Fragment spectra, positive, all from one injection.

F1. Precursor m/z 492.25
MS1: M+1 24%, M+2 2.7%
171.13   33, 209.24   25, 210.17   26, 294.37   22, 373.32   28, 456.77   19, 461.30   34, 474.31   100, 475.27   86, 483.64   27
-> Best ion formula, uncertain: C22H38NO11+. The call may need more than this one scan. RT = 21.9 min Energy setting: 35.

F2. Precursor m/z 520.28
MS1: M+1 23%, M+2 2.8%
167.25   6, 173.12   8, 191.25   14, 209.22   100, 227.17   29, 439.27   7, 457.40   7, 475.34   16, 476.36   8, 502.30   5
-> Best ion formula, uncertain: C24H42NO11+. The call may need more than this one scan. RT = 21.9 min Energy setting: 35.

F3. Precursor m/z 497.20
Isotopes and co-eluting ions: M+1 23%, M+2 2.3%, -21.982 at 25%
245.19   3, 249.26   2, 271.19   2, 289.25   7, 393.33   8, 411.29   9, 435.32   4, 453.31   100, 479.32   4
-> Best ion formula, uncertain: C22H34NaO11+. The call may need more than this one scan. RT = 21.9 min Energy setting: 35.

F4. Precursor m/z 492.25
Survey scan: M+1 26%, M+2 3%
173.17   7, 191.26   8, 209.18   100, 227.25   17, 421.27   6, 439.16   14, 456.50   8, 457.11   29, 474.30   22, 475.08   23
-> Best ion formula, uncertain: C22H38NO11+. The call may need more than this one scan. RT = 21.9 min Energy setting: 35.

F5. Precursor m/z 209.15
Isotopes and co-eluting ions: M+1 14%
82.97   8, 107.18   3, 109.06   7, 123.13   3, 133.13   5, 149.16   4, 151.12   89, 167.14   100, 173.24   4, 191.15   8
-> Best ion formula, uncertain: C13H21O2+. The call may need more than this one scan. RT = 21.9 min Energy setting: 35.

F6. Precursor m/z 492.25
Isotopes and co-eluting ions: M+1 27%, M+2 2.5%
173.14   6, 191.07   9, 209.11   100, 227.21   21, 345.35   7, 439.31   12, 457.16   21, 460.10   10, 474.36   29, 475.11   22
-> Best ion formula, uncertain: C22H38NO11+. The call may need more than this one scan. RT = 22.0 min Energy setting: 35.

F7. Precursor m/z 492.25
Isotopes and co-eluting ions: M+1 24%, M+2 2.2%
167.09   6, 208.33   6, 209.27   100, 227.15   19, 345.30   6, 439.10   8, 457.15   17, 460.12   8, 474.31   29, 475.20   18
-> Best ion formula, uncertain: C22H38NO11+. The call may need more than this one scan. RT = 22.0 min Energy setting: 35.

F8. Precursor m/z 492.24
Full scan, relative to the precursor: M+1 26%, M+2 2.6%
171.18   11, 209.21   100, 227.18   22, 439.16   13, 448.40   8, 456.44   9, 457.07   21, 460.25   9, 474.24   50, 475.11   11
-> Best ion formula, uncertain: C22H38NO11+. The call may need more than this one scan. Confidence 0.83. RT = 22.0 min Energy setting: 35.

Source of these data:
Listed for the study as a whole: Medicago truncatula, blank sample
Acquired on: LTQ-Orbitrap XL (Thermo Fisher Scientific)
Sample: cultivar: Jemalong A17; tissue: shoot; organism: Medicago truncatula
Data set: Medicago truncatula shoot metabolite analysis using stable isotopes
